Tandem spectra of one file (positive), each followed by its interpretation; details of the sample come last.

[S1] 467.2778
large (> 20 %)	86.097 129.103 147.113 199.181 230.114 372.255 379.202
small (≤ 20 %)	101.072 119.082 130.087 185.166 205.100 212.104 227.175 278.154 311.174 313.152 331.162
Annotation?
By mass alone: 101.072 C4H9N2O+, 86.097 C5H12N+. No formula scored well. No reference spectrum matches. tR 2.9 min.

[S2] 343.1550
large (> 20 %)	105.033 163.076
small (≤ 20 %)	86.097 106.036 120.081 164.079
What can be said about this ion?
Tentatively Di(propylene glycol) dibenzoate, CC(COCC(C)OC(=O)c1ccccc1)OC(=O)c1ccccc1 or a related isomer (C20H22O5, [M+H]+). This scan alone may not settle the call. tR 3.0 min.
Chance of each structure for C20H22O5 [M+H]+: Di(propylene glycol) dibenzoate, CC(COCC(C)OC(=O)c1ccccc1)OC(=O)c1ccccc1: 33%; 2-(2-benzoyloxypropoxy)propyl benzoate, CC(COC(=O)c1ccccc1)OCC(C)OC(=O)c1ccccc1: 21%; 3-(3-benzoyloxypropoxy)propyl benzoate, O=C(OCCCOCCCOC(=O)c1ccccc1)c1ccccc1: 10%; 3-(2-benzoyloxypropoxy)propyl benzoate, CC(COCCCOC(=O)c1ccccc1)OC(=O)c1ccccc1: 3%; other: 33%
Fragment ions: 163.076 C10H11O2+ loss of C10H12O3; 105.033 C7H5O+

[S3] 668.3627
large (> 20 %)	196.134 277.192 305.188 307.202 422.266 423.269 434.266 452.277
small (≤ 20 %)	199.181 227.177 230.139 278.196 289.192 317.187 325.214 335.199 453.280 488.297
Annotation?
No formula scored well. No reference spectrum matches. tR 3.0 min.

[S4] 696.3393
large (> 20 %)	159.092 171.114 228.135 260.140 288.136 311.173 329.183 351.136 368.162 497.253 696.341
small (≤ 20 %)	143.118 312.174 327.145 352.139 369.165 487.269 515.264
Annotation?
Tentatively CC(NC(=O)C(N)C(C)C)C(=O)NCC(=O)NC(C(=O)NC(Cc1c[nH]c2ccccc12)C(=O)NC(Cc1ccc(O)cc1)C(=O)O)C(C)O or a related isomer (C34H45N7O9, [M+H]+). tR 3.3 min.
Chance of each structure for C34H45N7O9 [M+H]+: CC(NC(=O)C(N)C(C)C)C(=O)NCC(=O)NC(C(=O)NC(Cc1c[nH]c2ccccc12)C(=O)NC(Cc1ccc(O)cc1)C(=O)O)C(C)O: 41%; other: 59%
Fragment ions: 696.341 C34H46N7O9+ precursor; 288.136 C15H18N3O3+; 260.140 C14H18N3O2+; 228.135 C10H18N3O3+; 171.114 C8H15N2O2+; 159.092 C10H11N2+; 143.118 C7H15N2O+

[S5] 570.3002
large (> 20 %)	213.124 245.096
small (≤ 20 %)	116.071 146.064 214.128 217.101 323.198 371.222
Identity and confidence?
C26H44N5O7S+; most likely C26H43N5O7S as [M+H]+. No structure assigned. This scan alone may not settle the call. tR 3.3 min.
Fragment ions: 213.124 C10H17N2O3+; 146.064 C6H12NOS+; 116.071 C5H10NO2+

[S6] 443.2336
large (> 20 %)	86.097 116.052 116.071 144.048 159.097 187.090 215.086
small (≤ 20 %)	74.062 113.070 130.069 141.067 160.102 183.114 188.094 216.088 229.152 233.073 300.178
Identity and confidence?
By mass alone: 116.071 C5H10NO2+, 86.097 C5H12N+, 74.062 C3H8NO+. No formula scored well. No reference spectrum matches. tR 3.4 min.

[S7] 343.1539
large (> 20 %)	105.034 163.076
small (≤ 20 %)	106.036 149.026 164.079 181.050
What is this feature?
[M+H]+ of C20H22O5; best candidate, uncertain: Di(propylene glycol) dibenzoate, CC(COCC(C)OC(=O)c1ccccc1)OC(=O)c1ccccc1. Class: Benzene and substituted derivatives. tR 3.4 min.
Chance of each structure for C20H22O5 [M+H]+: Di(propylene glycol) dibenzoate, CC(COCC(C)OC(=O)c1ccccc1)OC(=O)c1ccccc1: 60%; 2-(2-benzoyloxypropoxy)propyl benzoate, CC(COC(=O)c1ccccc1)OCC(C)OC(=O)c1ccccc1: 11%; 3-(3-benzoyloxypropoxy)propyl benzoate, O=C(OCCCOCCCOC(=O)c1ccccc1)c1ccccc1: 10%; 2-(1-benzoyloxypropan-2-yloxy)propyl benzoate, CC(COC(=O)c1ccccc1)OC(C)COC(=O)c1ccccc1: 9%; other: 10%
Fragment ions: 181.050 C9H9O4+ loss of C11H14O; 163.076 C10H11O2+ loss of C10H12O3; 149.026 C8H5O3+ loss of C12H18O2; 105.034 C7H5O+

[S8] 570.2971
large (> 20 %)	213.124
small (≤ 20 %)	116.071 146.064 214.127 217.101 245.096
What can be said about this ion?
Best ion formula, uncertain: C26H44N5O7S+. This scan alone may not settle the call. tR 3.4 min.
Fragment ions: 213.124 C10H17N2O3+; 146.064 C6H12NOS+; 116.071 C5H10NO2+

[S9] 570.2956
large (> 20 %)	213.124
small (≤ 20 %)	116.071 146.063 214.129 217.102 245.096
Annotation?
Best ion formula, uncertain: C26H44N5O7S+. Class: Polypeptides. tR 3.4 min.
Fragment ions: 213.124 C10H17N2O3+; 146.063 C6H12NOS+; 116.071 C5H10NO2+

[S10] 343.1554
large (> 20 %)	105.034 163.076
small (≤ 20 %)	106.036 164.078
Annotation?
[M+H]+ of C20H22O5; best candidate, uncertain: Di(propylene glycol) dibenzoate, CC(COCC(C)OC(=O)c1ccccc1)OC(=O)c1ccccc1. Class: Benzene and substituted derivatives. tR 3.4 min.
Chance of each structure for C20H22O5 [M+H]+: Di(propylene glycol) dibenzoate, CC(COCC(C)OC(=O)c1ccccc1)OC(=O)c1ccccc1: 61%; 2-(2-benzoyloxypropoxy)propyl benzoate, CC(COC(=O)c1ccccc1)OCC(C)OC(=O)c1ccccc1: 11%; 3-(3-benzoyloxypropoxy)propyl benzoate, O=C(OCCCOCCCOC(=O)c1ccccc1)c1ccccc1: 10%; 2-(1-benzoyloxypropan-2-yloxy)propyl benzoate, CC(COC(=O)c1ccccc1)OC(C)COC(=O)c1ccccc1: 9%; other: 9%
Fragment ions: 163.076 C10H11O2+ loss of C10H12O3; 105.034 C7H5O+

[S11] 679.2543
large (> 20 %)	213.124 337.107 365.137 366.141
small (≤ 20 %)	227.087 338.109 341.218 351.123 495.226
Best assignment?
Best ion formula, uncertain: C38H40NaO10+. This ion alone may not settle the call. tR 3.5 min.
Fragment ions: 227.087 C18H11+; 213.124 C13H18NaO+

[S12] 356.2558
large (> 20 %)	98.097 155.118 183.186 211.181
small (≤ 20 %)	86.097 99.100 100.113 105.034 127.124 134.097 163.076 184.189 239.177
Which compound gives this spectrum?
Best ion formula, uncertain: C18H34N3O4+. tR 3.6 min.
Fragment ions: 239.177 C13H23N2O2+ loss of C5H11NO2; 211.181 C12H23N2O+ loss of C6H11NO3; 183.186 C11H23N2+ loss of C7H11NO4; 163.076 C10H11O2+ loss of C8H23N3O2; 155.118 C8H15N2O+; 134.097 C9H12N+; 127.124 C7H15N2+; 105.034 C7H5O+; 100.113 C6H14N+; 98.097 C6H12N+; 86.097 C5H12N+

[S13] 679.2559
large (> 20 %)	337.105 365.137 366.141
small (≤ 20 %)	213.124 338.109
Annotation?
Best ion formula, uncertain: C38H40NaO10+. This ion alone may not settle the call. tR 3.6 min.
Fragment ions: 213.124 C13H18NaO+

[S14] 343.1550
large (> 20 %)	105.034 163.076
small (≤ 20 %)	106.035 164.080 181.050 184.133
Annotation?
[M+H]+ of C20H22O5; best candidate, uncertain: Di(propylene glycol) dibenzoate, CC(COCC(C)OC(=O)c1ccccc1)OC(=O)c1ccccc1. Class: Benzene and substituted derivatives. tR 3.6 min.
Chance of each structure for C20H22O5 [M+H]+: Di(propylene glycol) dibenzoate, CC(COCC(C)OC(=O)c1ccccc1)OC(=O)c1ccccc1: 60%; 2-(2-benzoyloxypropoxy)propyl benzoate, CC(COC(=O)c1ccccc1)OCC(C)OC(=O)c1ccccc1: 11%; 3-(3-benzoyloxypropoxy)propyl benzoate, O=C(OCCCOCCCOC(=O)c1ccccc1)c1ccccc1: 10%; 2-(1-benzoyloxypropan-2-yloxy)propyl benzoate, CC(COC(=O)c1ccccc1)OC(C)COC(=O)c1ccccc1: 9%; other: 10%
Fragment ions: 181.050 C9H9O4+ loss of C11H14O; 163.076 C10H11O2+ loss of C10H12O3; 105.034 C7H5O+

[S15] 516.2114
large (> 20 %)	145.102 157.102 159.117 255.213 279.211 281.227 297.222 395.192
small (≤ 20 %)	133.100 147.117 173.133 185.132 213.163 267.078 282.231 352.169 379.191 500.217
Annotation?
Best ion formula, uncertain: C24H38NO7S2+. This scan alone may not settle the call. tR 3.7 min.
Fragment ions: 297.222 C21H29O+; 281.227 C21H29+; 279.211 C21H27+; 213.163 C16H21+; 185.132 C14H17+; 173.133 C13H17+; 159.117 C12H15+; 157.102 C12H13+; 147.117 C11H15+; 145.102 C11H13+

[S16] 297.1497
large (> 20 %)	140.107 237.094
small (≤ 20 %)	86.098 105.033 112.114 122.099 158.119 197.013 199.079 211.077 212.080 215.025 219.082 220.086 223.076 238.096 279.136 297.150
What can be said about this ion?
Composition C19H21O3+; not identified further. This scan alone may not settle the call. Some main peaks are unassigned, so the spectrum may be mixed. tR 3.8 min.

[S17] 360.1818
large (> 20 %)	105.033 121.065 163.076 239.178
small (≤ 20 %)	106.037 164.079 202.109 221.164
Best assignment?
[M+NH4]+ of C20H22O5; best candidate, uncertain: Di(propylene glycol) dibenzoate, CC(COCC(C)OC(=O)c1ccccc1)OC(=O)c1ccccc1. tR 3.8 min.
Chance of each structure for C20H22O5 [M+NH4]+: Di(propylene glycol) dibenzoate, CC(COCC(C)OC(=O)c1ccccc1)OC(=O)c1ccccc1: 61%; 2-(2-benzoyloxypropoxy)propyl benzoate, CC(COC(=O)c1ccccc1)OCC(C)OC(=O)c1ccccc1: 14%; 2-(1-benzoyloxypropan-2-yloxy)propyl benzoate, CC(COC(=O)c1ccccc1)OC(C)COC(=O)c1ccccc1: 6%; 3-(3-benzoyloxypropoxy)propyl benzoate, O=C(OCCCOCCCOC(=O)c1ccccc1)c1ccccc1: 4%; other: 15%
Fragment ions: 239.178 C18H23+ loss of C2H3NO5; 202.109 C9H16NO4+ loss of C11H10O; 163.076 C10H11O2+ loss of C10H15NO3; 121.065 C8H9O+; 105.033 C7H5O+

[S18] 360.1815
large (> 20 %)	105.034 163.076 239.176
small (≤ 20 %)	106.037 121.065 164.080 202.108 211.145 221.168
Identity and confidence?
[M+NH4]+ of C20H22O5; best candidate, uncertain: Di(propylene glycol) dibenzoate, CC(COCC(C)OC(=O)c1ccccc1)OC(=O)c1ccccc1. tR 3.8 min.
Chance of each structure for C20H22O5 [M+NH4]+: Di(propylene glycol) dibenzoate, CC(COCC(C)OC(=O)c1ccccc1)OC(=O)c1ccccc1: 61%; 2-(2-benzoyloxypropoxy)propyl benzoate, CC(COC(=O)c1ccccc1)OCC(C)OC(=O)c1ccccc1: 14%; 2-(1-benzoyloxypropan-2-yloxy)propyl benzoate, CC(COC(=O)c1ccccc1)OC(C)COC(=O)c1ccccc1: 6%; 3-(3-benzoyloxypropoxy)propyl benzoate, O=C(OCCCOCCCOC(=O)c1ccccc1)c1ccccc1: 4%; other: 15%
Fragment ions: 202.108 C9H16NO4+ loss of C11H10O; 163.076 C10H11O2+ loss of C10H15NO3; 121.065 C8H9O+; 105.034 C7H5O+

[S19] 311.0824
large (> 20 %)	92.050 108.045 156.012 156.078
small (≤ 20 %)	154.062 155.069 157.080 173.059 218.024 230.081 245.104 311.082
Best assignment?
[M+H]+ of C12H14N4O4S, probably Sulfadimethoxine, COc1cc(NS(=O)(=O)c2ccc(N)cc2)nc(OC)n1. tR 3.9 min.
Chance of each structure for C12H14N4O4S [M+H]+: Sulfadimethoxine, COc1cc(NS(=O)(=O)c2ccc(N)cc2)nc(OC)n1: 79%; sulphamoprine, COc1cc(OC)nc(NS(=O)(=O)c2ccc(N)cc2)n1: 9%; Sulfadoxine, COc1ncnc(NS(=O)(=O)c2ccc(N)cc2)c1OC: 5%; other: 7%
Fragment ions: 311.082 C12H15N4O4S+ precursor; 245.104 C12H13N4O2+ loss of H2O2S; 218.024 C6H8N3O4S+ from *S(=O)(=O)Nc1cc(OC)nc(OC)n1; 156.078 C6H10N3O2+ from *Nc1cc(OC)nc(OC)n1; 156.012 C6H6NO2S+ from *S(=O)(=O)c1ccc(N)cc1; 154.062 C6H8N3O2+ from *Nc1cc(OC)nc(OC)n1; 108.045 C6H6NO+; 92.050 C6H6N+ from *c1ccc(N)cc1

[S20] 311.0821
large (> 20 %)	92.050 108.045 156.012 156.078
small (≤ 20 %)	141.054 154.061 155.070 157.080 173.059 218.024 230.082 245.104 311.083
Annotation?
[M+H]+ of C12H14N4O4S, probably Sulfadimethoxine, COc1cc(NS(=O)(=O)c2ccc(N)cc2)nc(OC)n1. tR 3.9 min.
Chance of each structure for C12H14N4O4S [M+H]+: Sulfadimethoxine, COc1cc(NS(=O)(=O)c2ccc(N)cc2)nc(OC)n1: 79%; sulphamoprine, COc1cc(OC)nc(NS(=O)(=O)c2ccc(N)cc2)n1: 9%; Sulfadoxine, COc1ncnc(NS(=O)(=O)c2ccc(N)cc2)c1OC: 5%; other: 7%
Fragment ions: 311.083 C12H15N4O4S+ precursor; 245.104 C12H13N4O2+ loss of H2O2S; 218.024 C6H8N3O4S+ from *S(=O)(=O)Nc1cc(OC)nc(OC)n1; 156.078 C6H10N3O2+ from *Nc1cc(OC)nc(OC)n1; 156.012 C6H6NO2S+ from *S(=O)(=O)c1ccc(N)cc1; 154.061 C6H8N3O2+ from *Nc1cc(OC)nc(OC)n1; 108.045 C6H6NO+; 92.050 C6H6N+ from *c1ccc(N)cc1

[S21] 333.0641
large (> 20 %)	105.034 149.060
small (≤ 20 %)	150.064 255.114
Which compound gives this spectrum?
[M+Na]+ of C12H14N4O4S, probably Sulfadimethoxine, COc1cc(NS(=O)(=O)c2ccc(N)cc2)nc(OC)n1. Class: Benzene and substituted derivatives. This ion alone may not settle the call. tR 3.9 min.
Fragment ions: 149.060 C9H9O2+ loss of C3H5N4NaO2S; 105.034 C7H5O+

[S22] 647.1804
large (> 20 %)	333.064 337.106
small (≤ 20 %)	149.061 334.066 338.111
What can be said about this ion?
Tentative formulas, best first: C34H31O13+, score 0.14; C27H35O18+, score 0.09. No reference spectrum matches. tR 3.9 min.

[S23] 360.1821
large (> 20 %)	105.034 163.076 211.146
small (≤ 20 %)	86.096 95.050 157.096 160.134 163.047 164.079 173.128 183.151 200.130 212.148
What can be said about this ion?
[M+NH4]+ of C20H22O5; best candidate, uncertain: Di(propylene glycol) dibenzoate, CC(COCC(C)OC(=O)c1ccccc1)OC(=O)c1ccccc1. Class: Benzene and substituted derivatives. tR 3.9 min.
Chance of each structure for C20H22O5 [M+NH4]+: Di(propylene glycol) dibenzoate, CC(COCC(C)OC(=O)c1ccccc1)OC(=O)c1ccccc1: 60%; 2-(2-benzoyloxypropoxy)propyl benzoate, CC(COC(=O)c1ccccc1)OCC(C)OC(=O)c1ccccc1: 14%; 2-(1-benzoyloxypropan-2-yloxy)propyl benzoate, CC(COC(=O)c1ccccc1)OC(C)COC(=O)c1ccccc1: 6%; 3-(3-benzoyloxypropoxy)propyl benzoate, O=C(OCCCOCCCOC(=O)c1ccccc1)c1ccccc1: 4%; other: 16%
Fragment ions: 200.130 C10H18NO3+ loss of C10H8O2; 163.076 C10H11O2+ loss of C10H15NO3; 160.134 C8H18NO2+; 105.034 C7H5O+; 95.050 C6H7O+

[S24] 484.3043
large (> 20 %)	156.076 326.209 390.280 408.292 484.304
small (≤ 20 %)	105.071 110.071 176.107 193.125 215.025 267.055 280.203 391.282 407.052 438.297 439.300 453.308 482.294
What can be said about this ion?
Precursor loses CH2O2 to 438.297. Tentative formulas, best first: C24H42N3O7+, score 0.37. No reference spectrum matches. tR 4.0 min.

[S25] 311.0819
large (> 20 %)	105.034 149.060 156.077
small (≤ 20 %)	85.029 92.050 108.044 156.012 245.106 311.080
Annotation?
Best ion formula, uncertain: C12H15N4O4S+. tR 4.0 min.
Fragment ions: 311.080 C12H15N4O4S+ precursor; 245.106 C12H13N4O2+ loss of H2O2S; 156.077 C6H10N3O2+ loss of C6H5NO2S; 156.012 C6H6NO2S+ loss of C6H9N3O2; 149.060 C9H9O2+ loss of C3H6N4O2S; 105.034 C7H5O+; 92.050 C6H6N+; 85.029 C4H5O2+

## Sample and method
Sample origin: Homo sapiens
MS platform: maXis
Preparation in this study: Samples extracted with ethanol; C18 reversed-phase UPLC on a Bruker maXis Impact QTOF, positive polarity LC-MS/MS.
Material: feces
Clinical group: healthy late preterm infant
Method: C18 RP-UPLC maXis Impact positive mode
Repository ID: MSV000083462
